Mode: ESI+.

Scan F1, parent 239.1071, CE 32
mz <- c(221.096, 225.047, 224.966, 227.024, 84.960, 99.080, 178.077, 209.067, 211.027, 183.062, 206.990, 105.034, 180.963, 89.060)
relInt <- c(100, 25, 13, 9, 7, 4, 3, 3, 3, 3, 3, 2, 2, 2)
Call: C16H15O2+; most likely C16H14O2 as [M+H]+. No structure assigned. Estimated probability 0.72. The spectrum may be mixed. Elutes at 746 s.
Fragment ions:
221.096 C16H13O+ (H2O lost)

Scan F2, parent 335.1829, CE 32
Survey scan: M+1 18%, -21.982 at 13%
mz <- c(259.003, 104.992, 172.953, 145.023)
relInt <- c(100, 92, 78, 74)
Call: Tentative composition C17H28NaO5+. Another ion of the same compound would help confirm this. Elutes at 746 s.

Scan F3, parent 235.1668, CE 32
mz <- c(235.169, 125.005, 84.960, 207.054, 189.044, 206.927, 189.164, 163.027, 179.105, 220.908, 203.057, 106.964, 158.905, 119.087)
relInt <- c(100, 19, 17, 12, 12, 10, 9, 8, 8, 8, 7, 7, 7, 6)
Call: Precursor loses C4H8 to 179.105. The spectrum may be mixed. Elutes at 746 s.

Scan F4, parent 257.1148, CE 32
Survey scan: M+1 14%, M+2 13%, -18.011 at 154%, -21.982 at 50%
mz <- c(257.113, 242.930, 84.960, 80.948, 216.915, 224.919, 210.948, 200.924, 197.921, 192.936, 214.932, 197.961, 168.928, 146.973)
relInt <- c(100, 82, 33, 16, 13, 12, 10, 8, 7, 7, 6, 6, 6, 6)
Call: Reads as inorganic or metal-containing ion. Estimated probability 0.80. Elutes at 746 s.

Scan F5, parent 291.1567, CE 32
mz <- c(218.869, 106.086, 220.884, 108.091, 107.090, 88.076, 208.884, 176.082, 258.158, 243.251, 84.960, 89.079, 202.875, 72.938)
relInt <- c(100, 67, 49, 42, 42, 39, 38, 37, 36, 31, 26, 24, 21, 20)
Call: Tentative composition C15H24NaO4+. A better scan would help confirm this. Elutes at 747 s.

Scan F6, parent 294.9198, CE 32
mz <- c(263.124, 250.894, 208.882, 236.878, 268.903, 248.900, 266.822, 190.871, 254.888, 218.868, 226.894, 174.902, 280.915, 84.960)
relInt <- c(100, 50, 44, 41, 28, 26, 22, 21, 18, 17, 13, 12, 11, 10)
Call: Reads as inorganic or metal-containing ion. Estimated probability 0.80. The spectrum may be mixed. Elutes at 747 s.

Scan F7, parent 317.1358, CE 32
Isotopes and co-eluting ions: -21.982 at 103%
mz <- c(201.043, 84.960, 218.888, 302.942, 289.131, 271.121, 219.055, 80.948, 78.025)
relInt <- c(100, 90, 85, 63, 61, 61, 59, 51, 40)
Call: Tentative composition C16H22NaO5+. A better scan would help confirm this. Much of the strong signal is not assigned to this ion. Elutes at 747 s.

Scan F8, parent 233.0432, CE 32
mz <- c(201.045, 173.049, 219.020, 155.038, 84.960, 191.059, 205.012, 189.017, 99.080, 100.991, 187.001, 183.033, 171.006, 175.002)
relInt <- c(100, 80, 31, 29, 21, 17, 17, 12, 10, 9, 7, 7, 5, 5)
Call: No annotation. The spectrum may be mixed. Elutes at 748 s.

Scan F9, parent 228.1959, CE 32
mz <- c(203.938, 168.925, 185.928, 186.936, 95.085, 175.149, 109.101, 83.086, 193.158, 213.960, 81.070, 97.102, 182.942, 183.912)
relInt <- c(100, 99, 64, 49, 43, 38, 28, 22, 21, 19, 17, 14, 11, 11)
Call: Tentative composition C13H26NO2+. This spectrum alone may not be enough to confirm it. Much of the strong signal is not assigned to this ion. The spectrum may be mixed. Elutes at 748 s.

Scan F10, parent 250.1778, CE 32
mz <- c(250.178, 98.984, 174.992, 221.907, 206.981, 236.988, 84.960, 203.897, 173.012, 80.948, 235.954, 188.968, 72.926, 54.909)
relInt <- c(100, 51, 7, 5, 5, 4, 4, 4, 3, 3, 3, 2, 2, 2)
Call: Ion formula C13H25NNaO2+; adduct and structure open. Another ion of the same compound would help confirm this. The spectrum may be mixed. Elutes at 749 s.

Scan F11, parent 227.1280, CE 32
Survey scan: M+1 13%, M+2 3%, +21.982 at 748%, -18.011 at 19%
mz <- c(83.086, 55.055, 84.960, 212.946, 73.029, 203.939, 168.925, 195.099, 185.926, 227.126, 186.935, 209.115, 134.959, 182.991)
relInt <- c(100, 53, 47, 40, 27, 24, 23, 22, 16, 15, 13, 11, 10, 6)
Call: C12H19O4+; most likely C12H18O4 as [M+H]+. No structure assigned. Elutes at 749 s.

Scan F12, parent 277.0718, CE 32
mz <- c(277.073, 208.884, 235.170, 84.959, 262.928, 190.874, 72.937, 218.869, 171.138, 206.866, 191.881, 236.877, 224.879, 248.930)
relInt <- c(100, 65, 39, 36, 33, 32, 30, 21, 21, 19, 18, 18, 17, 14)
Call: Reads as inorganic or metal-containing ion. Estimated probability 0.80. The spectrum may be mixed. Elutes at 749 s.

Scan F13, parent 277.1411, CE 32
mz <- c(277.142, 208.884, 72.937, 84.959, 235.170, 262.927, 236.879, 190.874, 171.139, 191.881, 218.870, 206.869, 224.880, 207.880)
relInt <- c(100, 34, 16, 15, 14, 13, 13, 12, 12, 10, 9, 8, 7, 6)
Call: Reads as inorganic or metal-containing ion. Estimated probability 0.80. The spectrum may be mixed. Elutes at 749 s.

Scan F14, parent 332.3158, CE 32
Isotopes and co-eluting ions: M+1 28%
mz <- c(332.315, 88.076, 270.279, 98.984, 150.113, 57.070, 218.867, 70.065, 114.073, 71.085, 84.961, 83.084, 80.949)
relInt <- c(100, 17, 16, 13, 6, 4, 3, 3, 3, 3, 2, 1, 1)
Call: C19H42NO3+; most likely C19H41NO3 as [M+H]+. No structure assigned. Estimated probability 0.74. Elutes at 749 s.
Ranked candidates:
CCCCCCCCCCCCCN(CCO)CCOCCO as [M+H]+ (in silico): 16%
tris(2-hydroxyethyl)-tridecylazanium, CCCCCCCCCCCCC[N+](CCO)(CCO)CCO as [M]+: 5%
none of these: 79%
Fragment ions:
332.315 C19H42NO3+ precursor
270.279 C17H36NO+ (C2H6O2 lost)
150.113 C6H16NO3+
88.076 C4H10NO+
71.085 C5H11+
70.065 C4H8N+
57.070 C4H9+

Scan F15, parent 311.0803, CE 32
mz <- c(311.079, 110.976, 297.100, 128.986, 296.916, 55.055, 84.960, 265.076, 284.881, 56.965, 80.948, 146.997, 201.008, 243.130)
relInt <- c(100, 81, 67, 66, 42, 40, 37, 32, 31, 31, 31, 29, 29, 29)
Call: Fragments with one fitting formula: 55.055 C4H7+. The spectrum may be mixed. Elutes at 749 s.

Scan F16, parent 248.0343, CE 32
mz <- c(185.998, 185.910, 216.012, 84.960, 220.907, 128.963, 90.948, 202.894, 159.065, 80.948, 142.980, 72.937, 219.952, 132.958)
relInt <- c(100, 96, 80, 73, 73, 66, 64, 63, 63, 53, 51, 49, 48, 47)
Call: Reads as inorganic or metal-containing ion. Estimated probability 0.80. Elutes at 749 s.

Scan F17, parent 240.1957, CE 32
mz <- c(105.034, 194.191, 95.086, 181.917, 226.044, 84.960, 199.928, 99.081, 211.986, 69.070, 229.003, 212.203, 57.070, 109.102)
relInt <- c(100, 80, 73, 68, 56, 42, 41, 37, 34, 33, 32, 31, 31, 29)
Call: Ion formula C14H26NO2+; adduct and structure open. The spectrum may be mixed. Elutes at 749 s.

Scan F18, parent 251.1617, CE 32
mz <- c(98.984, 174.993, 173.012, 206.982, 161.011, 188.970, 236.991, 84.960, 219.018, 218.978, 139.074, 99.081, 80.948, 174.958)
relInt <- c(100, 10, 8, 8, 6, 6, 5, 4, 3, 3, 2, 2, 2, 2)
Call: Ion formula C13H24NaO3+; adduct and structure open. Another ion of the same compound would help confirm this. The spectrum may be mixed. Elutes at 749 s.

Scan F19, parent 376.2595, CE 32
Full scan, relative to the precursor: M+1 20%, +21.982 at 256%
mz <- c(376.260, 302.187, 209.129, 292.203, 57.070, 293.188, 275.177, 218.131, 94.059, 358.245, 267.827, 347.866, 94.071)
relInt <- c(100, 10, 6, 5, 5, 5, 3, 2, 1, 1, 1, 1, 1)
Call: Likely CC(C)(C)C(=O)Nc1cc(NC(=O)C(C)(C)C)cc(NC(=O)C(C)(C)C)c1 (C21H33N3O3, [M+H]+). Estimated probability 0.75. Elutes at 750 s.
Ranked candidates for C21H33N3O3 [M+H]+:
CC(C)(C)C(=O)Nc1cc(NC(=O)C(C)(C)C)cc(NC(=O)C(C)(C)C)c1: 75%
none of these: 25%
Fragment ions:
376.260 C21H34N3O3+ precursor
302.187 C17H24N3O2+ (C4H10O lost)
292.203 C16H26N3O2+ from *Nc1cc(NC(=O)C(C)(C)C)cc(NC(=O)C(C)(C)C)c1
275.177 C16H23N2O2+ from *c1cc(NC(=O)C(C)(C)C)cc(NC(=O)C(C)(C)C)c1
209.129 C11H17N2O2+
57.070 C4H9+ from *C(C)(C)C

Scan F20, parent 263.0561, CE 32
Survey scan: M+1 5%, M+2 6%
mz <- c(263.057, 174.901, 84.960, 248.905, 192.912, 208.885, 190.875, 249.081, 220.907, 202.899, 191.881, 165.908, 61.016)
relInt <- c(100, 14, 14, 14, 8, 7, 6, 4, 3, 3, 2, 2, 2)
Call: Reads as inorganic or metal-containing ion. Estimated probability 0.80. Elutes at 750 s.

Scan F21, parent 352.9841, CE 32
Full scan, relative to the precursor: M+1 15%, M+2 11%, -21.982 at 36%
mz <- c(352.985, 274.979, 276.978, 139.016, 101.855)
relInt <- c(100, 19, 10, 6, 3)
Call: Reads as inorganic or metal-containing ion. Estimated probability 0.80. Elutes at 750 s.

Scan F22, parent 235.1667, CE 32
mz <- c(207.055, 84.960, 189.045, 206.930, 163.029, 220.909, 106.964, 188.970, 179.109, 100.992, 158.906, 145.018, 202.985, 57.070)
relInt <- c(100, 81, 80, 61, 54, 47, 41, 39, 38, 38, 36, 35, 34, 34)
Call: Fragments with one fitting formula: 57.070 C4H9+. The spectrum may be mixed. Elutes at 750 s.

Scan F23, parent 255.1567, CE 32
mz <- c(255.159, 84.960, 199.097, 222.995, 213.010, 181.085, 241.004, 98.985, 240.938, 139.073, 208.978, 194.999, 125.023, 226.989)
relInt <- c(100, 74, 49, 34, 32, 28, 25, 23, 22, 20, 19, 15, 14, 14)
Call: Unassigned. The spectrum may be mixed. Elutes at 751 s.

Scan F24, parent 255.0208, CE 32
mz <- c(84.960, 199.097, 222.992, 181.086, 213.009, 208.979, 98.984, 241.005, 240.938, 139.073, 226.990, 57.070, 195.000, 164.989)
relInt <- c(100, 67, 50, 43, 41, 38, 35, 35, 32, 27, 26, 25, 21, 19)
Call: Likely calcium adduct ion: CaC6H15O6S+. Estimated probability 0.57. The spectrum may be mixed. Elutes at 751 s.

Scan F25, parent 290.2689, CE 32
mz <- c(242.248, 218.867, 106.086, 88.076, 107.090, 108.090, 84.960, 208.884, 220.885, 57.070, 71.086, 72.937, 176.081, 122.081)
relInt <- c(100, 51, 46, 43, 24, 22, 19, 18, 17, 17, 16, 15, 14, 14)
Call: C16H36NO3+; most likely C16H35NO3 as [M+H]+. No structure assigned. A better scan would help confirm this. Estimated probability 0.79. The spectrum may be mixed. Elutes at 751 s.
Ranked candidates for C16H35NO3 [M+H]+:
N,N-bis(2-hydroxyethyl)dodecan-1-amine oxide, CCCCCCCCCCCC[N+]([O-])(CCO)CCO: 40%
none of these: 60%
Fragment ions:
242.248 C15H32NO+ (CH4O2 lost)
122.081 C4H12NO3+
106.086 C4H12NO2+
88.076 C4H10NO+
71.086 C5H11+
57.070 C4H9+

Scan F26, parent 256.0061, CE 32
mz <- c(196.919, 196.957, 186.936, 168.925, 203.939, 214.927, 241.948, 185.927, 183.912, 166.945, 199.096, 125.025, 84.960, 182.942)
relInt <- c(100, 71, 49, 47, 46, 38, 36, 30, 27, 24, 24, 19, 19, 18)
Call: Reads as inorganic or metal-containing ion. Estimated probability 0.80. The spectrum may be mixed. Elutes at 751 s.

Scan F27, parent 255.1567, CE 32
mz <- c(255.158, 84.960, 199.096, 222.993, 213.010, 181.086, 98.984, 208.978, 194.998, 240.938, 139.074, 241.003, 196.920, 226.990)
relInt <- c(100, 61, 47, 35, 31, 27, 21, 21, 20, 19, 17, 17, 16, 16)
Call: Unassigned. The spectrum may be mixed. Elutes at 751 s.

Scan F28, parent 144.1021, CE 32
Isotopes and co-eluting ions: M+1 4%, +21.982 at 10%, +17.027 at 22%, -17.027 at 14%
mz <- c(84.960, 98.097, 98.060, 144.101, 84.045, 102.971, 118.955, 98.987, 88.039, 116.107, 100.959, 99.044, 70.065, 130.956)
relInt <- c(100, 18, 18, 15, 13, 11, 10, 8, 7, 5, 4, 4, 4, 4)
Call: Ion formula C7H14NO2+; adduct and structure open. Much of the strong signal is not assigned to this ion. Elutes at 751 s.

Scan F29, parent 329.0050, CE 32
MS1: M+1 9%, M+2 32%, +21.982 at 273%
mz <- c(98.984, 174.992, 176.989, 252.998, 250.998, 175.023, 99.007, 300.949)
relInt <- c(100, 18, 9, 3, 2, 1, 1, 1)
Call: Tentative composition C9H19Cl3O4P+. The selected precursor is its M+2 isotope peak. Estimated probability 0.78. Elutes at 751 s.

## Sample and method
Organism or sample type: Homo sapiens
Acquired on: Thermo Q Exactive HF-X Orbitrap
Study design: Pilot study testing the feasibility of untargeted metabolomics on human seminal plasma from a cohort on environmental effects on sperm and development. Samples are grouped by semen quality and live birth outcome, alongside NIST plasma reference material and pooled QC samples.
Material: NIST SRM 1950 blood plasma
Run type: standard
Sample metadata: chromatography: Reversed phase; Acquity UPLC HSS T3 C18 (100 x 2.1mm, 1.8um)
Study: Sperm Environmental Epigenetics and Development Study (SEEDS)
